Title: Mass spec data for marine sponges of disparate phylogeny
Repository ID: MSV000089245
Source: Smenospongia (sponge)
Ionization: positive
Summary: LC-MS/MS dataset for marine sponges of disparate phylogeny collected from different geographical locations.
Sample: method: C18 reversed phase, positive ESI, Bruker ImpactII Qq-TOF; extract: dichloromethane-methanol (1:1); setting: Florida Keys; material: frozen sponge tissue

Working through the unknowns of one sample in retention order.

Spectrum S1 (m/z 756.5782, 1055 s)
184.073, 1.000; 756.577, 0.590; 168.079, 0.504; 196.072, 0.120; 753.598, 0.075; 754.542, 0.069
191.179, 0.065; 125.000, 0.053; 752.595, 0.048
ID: Formula candidates: C43H84NO5P2+ (score 0.08, explains 77%). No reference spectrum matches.

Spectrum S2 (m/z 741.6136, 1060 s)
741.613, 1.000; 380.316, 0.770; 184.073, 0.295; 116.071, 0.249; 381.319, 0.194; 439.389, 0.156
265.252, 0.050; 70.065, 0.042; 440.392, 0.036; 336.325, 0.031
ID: By mass alone: 116.071 C5H10NO2+, 70.065 C4H8N+. No formula scored well. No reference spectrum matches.

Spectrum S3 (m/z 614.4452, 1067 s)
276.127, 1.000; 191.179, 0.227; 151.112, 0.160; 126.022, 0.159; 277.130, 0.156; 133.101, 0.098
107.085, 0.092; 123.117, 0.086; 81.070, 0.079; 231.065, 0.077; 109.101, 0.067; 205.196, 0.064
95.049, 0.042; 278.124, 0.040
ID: By mass alone: 151.112 C10H15O+, 133.101 C10H13+, 123.117 C9H15+, 109.101 C8H13+, 107.085 C8H11+, 81.070 C6H9+. No formula scored well. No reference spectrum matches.

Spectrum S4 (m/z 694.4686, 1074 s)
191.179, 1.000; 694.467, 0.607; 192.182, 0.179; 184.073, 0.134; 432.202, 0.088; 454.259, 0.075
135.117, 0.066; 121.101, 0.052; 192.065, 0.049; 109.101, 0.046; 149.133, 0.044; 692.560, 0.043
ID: By mass alone: 135.117 C10H15+, 121.101 C9H13+. No formula scored well. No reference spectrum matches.

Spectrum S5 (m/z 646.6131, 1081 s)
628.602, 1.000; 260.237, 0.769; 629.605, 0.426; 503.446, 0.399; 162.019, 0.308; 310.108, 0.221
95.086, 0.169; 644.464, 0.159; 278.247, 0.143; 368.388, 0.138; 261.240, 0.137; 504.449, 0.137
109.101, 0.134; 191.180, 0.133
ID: Likely formula C42H79NO3 ([M+H]+, ion C42H80NO3+).
Fragment ions: 628.602 C42H78NO2+ (H2O lost); 503.446 C33H59O3+; 368.388 C24H50NO+; 278.247 C18H32NO+; 260.237 C18H30N+; 109.101 C8H13+; 95.086 C7H11+

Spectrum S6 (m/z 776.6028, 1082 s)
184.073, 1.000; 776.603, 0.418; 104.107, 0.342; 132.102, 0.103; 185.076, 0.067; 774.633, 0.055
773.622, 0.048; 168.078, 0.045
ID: By mass alone: 132.102 C6H14NO2+, 104.107 C5H14NO+. No formula scored well. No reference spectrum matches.

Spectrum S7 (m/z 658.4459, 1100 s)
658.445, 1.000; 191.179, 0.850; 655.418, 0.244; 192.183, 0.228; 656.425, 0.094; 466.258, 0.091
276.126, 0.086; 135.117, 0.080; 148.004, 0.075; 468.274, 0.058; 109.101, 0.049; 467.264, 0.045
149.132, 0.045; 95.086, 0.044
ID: By mass alone: 149.132 C11H17+, 135.117 C10H15+, 109.101 C8H13+, 95.086 C7H11+. No formula scored well. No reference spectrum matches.

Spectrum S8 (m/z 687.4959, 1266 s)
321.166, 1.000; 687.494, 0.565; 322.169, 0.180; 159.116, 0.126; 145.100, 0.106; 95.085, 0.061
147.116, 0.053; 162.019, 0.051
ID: By mass alone: 159.116 C12H15+, 147.116 C11H15+, 145.100 C11H13+, 95.085 C7H11+. Formula candidates: C37H71N2O7S+ (score 0.17, explains 100%). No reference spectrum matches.

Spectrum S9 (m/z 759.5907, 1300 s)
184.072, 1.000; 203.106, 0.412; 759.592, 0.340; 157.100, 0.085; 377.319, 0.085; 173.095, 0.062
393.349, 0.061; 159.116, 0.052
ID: Formula candidates: C50H79O5+ (score 0.51, explains 100%); C43H84O8P+ (score 0.41, explains 100%). Top candidate: [M+H]+ of C50H78O5. Under C50H79O5+: fragments: 393.349 C29H45+, 377.319 C28H41+, 203.106 C13H15O2+, 173.095 C12H13O+, 159.116 C12H15+, 157.100 C12H13+. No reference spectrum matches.

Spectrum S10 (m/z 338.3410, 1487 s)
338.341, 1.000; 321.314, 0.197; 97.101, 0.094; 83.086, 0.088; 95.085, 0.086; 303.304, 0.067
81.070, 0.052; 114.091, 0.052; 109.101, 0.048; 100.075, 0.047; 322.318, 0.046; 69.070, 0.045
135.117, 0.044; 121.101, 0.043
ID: Likely formula C22H43NO ([M+H]+, ion C22H44NO+). Likely class: Fatty Acyls.
Fragment ions: 338.341 C22H44NO+ (precursor); 321.314 C22H41O+ (NH3 lost); 303.304 C22H39+ (H2O + NH3 lost); 135.117 C10H15+; 121.101 C9H13+; 114.091 C6H12NO+; 109.101 C8H13+; 100.075 C5H10NO+; 97.101 C7H13+; 95.085 C7H11+; 83.086 C6H11+; 81.070 C6H9+; 69.070 C5H9+
